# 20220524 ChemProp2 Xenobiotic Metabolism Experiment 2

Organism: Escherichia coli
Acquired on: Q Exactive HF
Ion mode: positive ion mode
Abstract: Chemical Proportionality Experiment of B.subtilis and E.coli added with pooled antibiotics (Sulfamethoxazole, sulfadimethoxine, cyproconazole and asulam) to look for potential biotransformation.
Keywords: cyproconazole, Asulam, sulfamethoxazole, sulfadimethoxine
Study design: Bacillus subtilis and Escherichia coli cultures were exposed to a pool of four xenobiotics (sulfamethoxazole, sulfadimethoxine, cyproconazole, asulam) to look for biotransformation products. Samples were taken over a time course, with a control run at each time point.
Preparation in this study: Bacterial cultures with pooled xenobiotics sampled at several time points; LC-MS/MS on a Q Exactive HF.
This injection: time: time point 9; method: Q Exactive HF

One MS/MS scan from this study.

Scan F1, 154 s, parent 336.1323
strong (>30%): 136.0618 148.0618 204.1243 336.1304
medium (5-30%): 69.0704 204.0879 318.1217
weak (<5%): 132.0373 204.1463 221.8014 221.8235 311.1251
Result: Tentative composition C14H18N5O5+.
Peaks: 69.0704 C5H9+ | 136.0618 C5H6N5+ | 148.0618 C6H6N5+ | 204.0879 C9H10N5O+ | 204.1243 C10H14N5+ | 336.1304 C14H18N5O5+ (precursor)
